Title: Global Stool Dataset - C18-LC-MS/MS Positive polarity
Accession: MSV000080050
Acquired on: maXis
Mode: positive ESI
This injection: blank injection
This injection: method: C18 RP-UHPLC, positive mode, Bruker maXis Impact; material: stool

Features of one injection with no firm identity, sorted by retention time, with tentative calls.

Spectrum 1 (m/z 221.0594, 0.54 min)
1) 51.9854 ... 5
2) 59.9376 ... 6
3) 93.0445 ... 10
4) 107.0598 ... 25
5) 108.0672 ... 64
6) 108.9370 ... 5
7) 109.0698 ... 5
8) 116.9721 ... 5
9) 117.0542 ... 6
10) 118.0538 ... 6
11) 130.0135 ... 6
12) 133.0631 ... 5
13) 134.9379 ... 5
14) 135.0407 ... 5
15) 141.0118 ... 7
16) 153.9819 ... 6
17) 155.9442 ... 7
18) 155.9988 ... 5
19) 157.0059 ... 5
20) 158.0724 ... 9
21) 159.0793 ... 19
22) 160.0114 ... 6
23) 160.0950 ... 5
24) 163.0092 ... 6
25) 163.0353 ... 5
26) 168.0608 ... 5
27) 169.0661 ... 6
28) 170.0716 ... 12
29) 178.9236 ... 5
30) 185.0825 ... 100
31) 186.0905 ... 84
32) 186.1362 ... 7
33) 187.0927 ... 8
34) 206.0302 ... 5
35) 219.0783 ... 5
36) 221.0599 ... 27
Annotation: Ion C10H10ClN4+, likely [M+H]+ of C10H9ClN4; structure open. This scan alone may not settle the call. Confidence 0.75.
Peaks: m/z 93.0445 C5H5N2+; m/z 107.0598 C6H7N2+; m/z 170.0716 C10H8N3+ (loss of H2ClN); m/z 185.0825 C10H9N4+ (loss of HCl); m/z 221.0599 C10H10ClN4+ precursor
Chance of each structure for C10H9ClN4 [M+H]+: 4-N-(6-chloropyridazin-3-yl)benzene-1,4-diamine, Nc1ccc(Nc2ccc(Cl)nn2)cc1 (0.16); something else (0.84)

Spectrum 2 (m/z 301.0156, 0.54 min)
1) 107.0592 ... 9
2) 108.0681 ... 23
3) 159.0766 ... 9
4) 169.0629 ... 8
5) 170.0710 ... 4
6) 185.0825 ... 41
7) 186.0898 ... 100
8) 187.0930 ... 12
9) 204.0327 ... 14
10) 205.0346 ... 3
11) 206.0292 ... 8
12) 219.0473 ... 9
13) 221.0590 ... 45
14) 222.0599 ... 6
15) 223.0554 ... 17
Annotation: Precursor loses SO3 to 221.0590. Candidate ion formulas, none certain: C10H10ClN4O3S+ (score 0.10, explains 67%). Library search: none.

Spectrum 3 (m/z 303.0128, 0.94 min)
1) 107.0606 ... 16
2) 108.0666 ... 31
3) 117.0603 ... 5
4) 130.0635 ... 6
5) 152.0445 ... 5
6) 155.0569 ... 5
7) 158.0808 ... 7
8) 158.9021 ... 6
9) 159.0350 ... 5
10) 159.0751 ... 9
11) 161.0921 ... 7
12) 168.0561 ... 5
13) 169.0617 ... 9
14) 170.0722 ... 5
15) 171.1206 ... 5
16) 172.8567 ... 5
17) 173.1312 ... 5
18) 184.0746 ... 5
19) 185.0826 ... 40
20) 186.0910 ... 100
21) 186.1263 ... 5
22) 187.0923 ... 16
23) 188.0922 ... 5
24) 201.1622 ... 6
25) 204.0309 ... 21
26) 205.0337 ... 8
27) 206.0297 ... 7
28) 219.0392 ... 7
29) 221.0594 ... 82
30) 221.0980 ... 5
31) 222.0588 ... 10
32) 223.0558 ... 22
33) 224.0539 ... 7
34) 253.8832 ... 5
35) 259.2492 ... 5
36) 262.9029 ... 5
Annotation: Precursor loses SO3 to 223.0558. Candidate ion formulas, none certain: C10H12ClN4OS2+ (score 0.13, explains 63%); C12H13Cl2N2OS+ (score 0.09, explains 46%). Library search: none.

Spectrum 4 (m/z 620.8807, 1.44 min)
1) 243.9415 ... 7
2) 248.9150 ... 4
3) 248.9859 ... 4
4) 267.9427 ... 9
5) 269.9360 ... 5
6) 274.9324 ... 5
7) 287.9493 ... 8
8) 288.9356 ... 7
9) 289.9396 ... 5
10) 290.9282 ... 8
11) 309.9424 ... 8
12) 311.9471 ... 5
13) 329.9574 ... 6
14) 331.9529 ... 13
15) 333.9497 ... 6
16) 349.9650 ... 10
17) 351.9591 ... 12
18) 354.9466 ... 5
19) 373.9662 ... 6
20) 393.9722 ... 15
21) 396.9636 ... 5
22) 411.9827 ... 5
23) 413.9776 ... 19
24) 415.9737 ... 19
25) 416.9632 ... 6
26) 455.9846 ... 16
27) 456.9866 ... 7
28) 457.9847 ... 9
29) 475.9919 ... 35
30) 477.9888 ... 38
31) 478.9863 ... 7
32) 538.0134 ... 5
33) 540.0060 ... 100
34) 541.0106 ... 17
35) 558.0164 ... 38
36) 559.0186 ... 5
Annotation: Reads as inorganic or metal-containing ion. Confidence 0.80.

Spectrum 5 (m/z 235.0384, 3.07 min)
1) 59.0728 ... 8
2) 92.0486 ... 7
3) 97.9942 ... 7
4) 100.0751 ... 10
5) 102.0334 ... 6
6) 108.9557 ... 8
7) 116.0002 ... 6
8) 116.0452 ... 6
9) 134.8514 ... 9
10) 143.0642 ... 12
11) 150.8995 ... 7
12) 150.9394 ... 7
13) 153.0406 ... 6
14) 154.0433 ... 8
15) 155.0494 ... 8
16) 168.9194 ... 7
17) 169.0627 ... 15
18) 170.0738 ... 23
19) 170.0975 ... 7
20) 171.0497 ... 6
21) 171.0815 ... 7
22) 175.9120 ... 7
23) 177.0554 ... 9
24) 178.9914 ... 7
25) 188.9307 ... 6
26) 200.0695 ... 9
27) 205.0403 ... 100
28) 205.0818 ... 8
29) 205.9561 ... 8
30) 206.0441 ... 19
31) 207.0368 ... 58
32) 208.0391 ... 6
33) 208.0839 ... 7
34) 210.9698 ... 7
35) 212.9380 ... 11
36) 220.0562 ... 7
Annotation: Best ion formula, uncertain: C10H8ClN4O+.

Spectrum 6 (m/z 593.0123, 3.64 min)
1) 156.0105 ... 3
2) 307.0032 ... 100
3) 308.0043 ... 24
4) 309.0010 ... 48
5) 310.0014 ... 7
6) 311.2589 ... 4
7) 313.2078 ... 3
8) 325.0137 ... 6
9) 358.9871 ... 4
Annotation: Best ion formula, uncertain: C20H18Cl2N8NaO4S2+. The selected precursor is its M+2 isotope peak. Confidence 0.62.

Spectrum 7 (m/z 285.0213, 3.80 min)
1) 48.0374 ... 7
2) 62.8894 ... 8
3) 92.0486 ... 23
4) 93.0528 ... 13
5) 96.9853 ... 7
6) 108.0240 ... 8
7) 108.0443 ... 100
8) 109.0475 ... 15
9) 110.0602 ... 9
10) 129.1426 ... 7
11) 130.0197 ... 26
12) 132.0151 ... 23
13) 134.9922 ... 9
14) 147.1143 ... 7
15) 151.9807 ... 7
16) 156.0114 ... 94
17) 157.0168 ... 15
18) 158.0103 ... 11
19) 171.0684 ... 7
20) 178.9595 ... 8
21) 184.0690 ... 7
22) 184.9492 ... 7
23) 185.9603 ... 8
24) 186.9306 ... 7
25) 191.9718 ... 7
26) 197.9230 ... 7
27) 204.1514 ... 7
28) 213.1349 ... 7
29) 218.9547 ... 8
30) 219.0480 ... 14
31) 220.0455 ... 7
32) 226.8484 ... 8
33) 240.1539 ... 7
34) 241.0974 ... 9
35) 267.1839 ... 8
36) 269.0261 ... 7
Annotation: [M+H]+ of C10H9ClN4O2S; best candidate, uncertain: Sulfaclozine, Nc1ccc(S(=O)(=O)Nc2cncc(Cl)n2)cc1. Class: Benzene and substituted derivatives. Confidence 0.58.
Peaks: m/z 92.0486 C6H6N+; m/z 96.9853 C3HN2S+; m/z 108.0443 C6H6NO+; m/z 110.0602 C6H8NO+; m/z 156.0114 C6H6NO2S+; m/z 158.0103 C5H5ClN3O+
Chance of each structure for C10H9ClN4O2S [M+H]+: Sulfaclozine, Nc1ccc(S(=O)(=O)Nc2cncc(Cl)n2)cc1 (0.58); Sulfachloropyridazine, Nc1ccc(S(=O)(=O)Nc2ccc(Cl)nn2)cc1 (0.23); something else (0.19)

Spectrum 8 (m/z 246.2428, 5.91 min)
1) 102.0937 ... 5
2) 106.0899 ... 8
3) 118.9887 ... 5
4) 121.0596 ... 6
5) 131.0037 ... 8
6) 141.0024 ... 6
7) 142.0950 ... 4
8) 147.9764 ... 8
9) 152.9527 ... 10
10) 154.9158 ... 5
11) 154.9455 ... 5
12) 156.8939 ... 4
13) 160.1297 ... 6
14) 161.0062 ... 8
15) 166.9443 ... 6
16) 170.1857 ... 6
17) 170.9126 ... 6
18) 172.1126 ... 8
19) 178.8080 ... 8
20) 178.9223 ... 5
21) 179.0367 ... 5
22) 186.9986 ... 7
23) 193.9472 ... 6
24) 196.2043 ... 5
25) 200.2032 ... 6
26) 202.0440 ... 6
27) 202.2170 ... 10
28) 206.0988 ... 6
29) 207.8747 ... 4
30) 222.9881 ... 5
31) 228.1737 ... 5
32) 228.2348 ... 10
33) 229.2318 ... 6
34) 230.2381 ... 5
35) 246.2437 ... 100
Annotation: Best ion formula, uncertain: C14H32NO2+.
